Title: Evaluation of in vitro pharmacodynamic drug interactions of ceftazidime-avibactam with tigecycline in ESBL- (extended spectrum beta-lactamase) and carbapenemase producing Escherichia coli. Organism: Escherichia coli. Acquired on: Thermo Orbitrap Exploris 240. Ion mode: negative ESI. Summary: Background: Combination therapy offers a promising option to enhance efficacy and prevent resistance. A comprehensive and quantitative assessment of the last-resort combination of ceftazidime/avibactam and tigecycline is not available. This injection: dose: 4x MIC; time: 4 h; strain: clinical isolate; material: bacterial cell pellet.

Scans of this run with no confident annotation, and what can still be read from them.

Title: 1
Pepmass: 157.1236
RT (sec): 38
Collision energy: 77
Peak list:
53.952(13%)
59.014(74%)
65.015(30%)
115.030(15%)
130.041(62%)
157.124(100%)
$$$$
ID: C9H17O2-; most likely C9H18O2 as [M-H]-. No structure assigned. The spectrum may be mixed.

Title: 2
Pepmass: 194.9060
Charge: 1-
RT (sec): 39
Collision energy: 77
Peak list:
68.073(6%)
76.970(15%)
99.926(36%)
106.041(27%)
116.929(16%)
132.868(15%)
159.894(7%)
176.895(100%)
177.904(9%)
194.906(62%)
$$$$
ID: Likely inorganic or metal-containing ion.

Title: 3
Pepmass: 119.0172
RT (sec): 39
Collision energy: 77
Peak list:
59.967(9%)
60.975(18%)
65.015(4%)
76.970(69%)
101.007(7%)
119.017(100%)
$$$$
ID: Neutral losses: C3H6 to 76.970.

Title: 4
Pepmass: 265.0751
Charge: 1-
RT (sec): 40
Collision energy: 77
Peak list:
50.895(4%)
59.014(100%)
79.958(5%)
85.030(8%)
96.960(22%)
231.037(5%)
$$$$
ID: Tentative composition C10H17O6S-. This scan alone may not settle the call.
Peak assignments: 96.960 = HO4S-; 85.030 = C4H5O2-; 59.014 = C2H3O2-

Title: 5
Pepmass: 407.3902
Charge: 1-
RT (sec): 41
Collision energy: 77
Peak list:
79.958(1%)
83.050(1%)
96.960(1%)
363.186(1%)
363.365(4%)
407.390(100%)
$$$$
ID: C27H51O2-; most likely C27H52O2 as [M-H]-. No structure assigned.
Peak assignments: 407.390 = precursor; 363.365 = C25H47O-; 83.050 = C5H7O-

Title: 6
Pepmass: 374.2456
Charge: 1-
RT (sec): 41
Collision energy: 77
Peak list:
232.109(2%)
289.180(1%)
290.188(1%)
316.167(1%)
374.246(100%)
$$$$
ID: [M-H]- of C21H33N3O3; best candidate, uncertain: CC(C)(C)C(=O)Nc1cc(NC(=O)C(C)(C)C)cc(NC(=O)C(C)(C)C)c1. Likely class: Benzene and substituted derivatives.
Peak assignments: 374.246 = precursor; 316.167 = C17H22N3O3-; 290.188 = C16H24N3O2-; 289.180 = C16H23N3O2-•; 232.109 = C12H14N3O2-
Structure candidates for C21H33N3O3 [M-H]-, most likely first: CC(C)(C)C(=O)Nc1cc(NC(=O)C(C)(C)C)cc(NC(=O)C(C)(C)C)c1, p=0.55; not listed, p=0.45

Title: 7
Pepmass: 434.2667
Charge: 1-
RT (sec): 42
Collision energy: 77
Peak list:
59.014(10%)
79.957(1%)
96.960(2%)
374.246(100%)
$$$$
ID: C23H36N3O5-; most likely C21H33N3O3 as [M+CH3COO]-. No structure assigned. Likely class: Benzene and substituted derivatives.
Peak assignments: 374.246 = C21H32N3O3-; 59.014 = C2H3O2-
Structure candidates for C21H33N3O3 [M+CH3COO]-, most likely first: CC(C)(C)C(=O)Nc1cc(NC(=O)C(C)(C)C)cc(NC(=O)C(C)(C)C)c1, p=0.49; N-[3,5-bis(3-methylbutanoylamino)phenyl]-3-methylbutanamide, CC(C)CC(=O)Nc1cc(NC(=O)CC(C)C)cc(NC(=O)CC(C)C)c1, p=0.04; not listed, p=0.47

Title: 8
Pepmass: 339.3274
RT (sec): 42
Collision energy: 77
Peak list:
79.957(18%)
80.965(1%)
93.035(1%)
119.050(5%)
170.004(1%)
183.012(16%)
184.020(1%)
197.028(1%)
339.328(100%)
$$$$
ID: Tentative composition C22H43O2-. May be an in-source fragment.
